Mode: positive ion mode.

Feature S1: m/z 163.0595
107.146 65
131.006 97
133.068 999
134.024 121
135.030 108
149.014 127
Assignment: Best ion formula, uncertain: C6H11O5+. A better scan would help confirm this. Some main peaks are unassigned, so the spectrum may be mixed. RT 10.5 min.

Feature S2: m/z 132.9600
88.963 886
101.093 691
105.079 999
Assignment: Likely inorganic or metal-containing ion. A better scan would help confirm this. RT 10.5 min.

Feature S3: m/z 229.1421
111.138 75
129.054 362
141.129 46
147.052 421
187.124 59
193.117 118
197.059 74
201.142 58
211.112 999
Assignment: Best ion formula, uncertain: C12H21O4+. A better scan would help confirm this. Some main peaks are unassigned, so the spectrum may be mixed. RT 10.5 min.

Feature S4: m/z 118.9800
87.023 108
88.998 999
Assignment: Likely inorganic or metal-containing ion. A better scan would help confirm this. RT 10.5 min.

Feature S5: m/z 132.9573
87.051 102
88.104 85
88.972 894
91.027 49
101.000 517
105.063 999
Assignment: Likely inorganic or metal-containing ion. A better scan would help confirm this. RT 10.5 min.

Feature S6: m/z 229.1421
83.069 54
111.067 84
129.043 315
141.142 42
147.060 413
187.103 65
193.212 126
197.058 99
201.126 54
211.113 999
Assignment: Best ion formula, uncertain: C12H21O4+. A better scan would help confirm this. Some main peaks are unassigned, so the spectrum may be mixed. RT 10.5 min.

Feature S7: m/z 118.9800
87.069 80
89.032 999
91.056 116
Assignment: Likely inorganic or metal-containing ion. A better scan would help confirm this. RT 10.5 min.

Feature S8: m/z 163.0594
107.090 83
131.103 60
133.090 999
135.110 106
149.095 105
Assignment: Best ion formula, uncertain: C6H11O5+. A better scan would help confirm this. Some main peaks are unassigned, so the spectrum may be mixed. RT 10.5 min.

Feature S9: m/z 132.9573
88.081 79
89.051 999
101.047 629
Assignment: Likely inorganic or metal-containing ion. A better scan would help confirm this. RT 10.5 min.

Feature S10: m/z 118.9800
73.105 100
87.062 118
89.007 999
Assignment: Likely inorganic or metal-containing ion. A better scan would help confirm this. RT 10.6 min.

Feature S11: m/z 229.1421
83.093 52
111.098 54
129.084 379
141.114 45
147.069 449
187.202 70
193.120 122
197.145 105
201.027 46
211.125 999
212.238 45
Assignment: Best ion formula, uncertain: C12H21O4+. A better scan would help confirm this. Some main peaks are unassigned, so the spectrum may be mixed. RT 10.6 min.

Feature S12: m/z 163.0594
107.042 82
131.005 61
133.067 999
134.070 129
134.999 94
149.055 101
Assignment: Best ion formula, uncertain: C6H11O5+. A better scan would help confirm this. Some main peaks are unassigned, so the spectrum may be mixed. RT 10.6 min.

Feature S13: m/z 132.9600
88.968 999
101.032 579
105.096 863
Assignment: Likely inorganic or metal-containing ion. A better scan would help confirm this. RT 10.6 min.

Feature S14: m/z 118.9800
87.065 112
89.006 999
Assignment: Likely inorganic or metal-containing ion. A better scan would help confirm this. RT 10.6 min.

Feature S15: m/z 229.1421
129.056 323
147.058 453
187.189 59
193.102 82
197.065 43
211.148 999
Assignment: Best ion formula, uncertain: C12H21O4+. A better scan would help confirm this. Some main peaks are unassigned, so the spectrum may be mixed. RT 10.6 min.

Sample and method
Sample origin: Homo sapiens
MS platform: LTQ Orbitrap Velos (Thermo Scientific)
Preparation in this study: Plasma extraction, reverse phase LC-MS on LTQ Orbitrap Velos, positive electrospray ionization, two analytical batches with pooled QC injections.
Material: maternal plasma
Title: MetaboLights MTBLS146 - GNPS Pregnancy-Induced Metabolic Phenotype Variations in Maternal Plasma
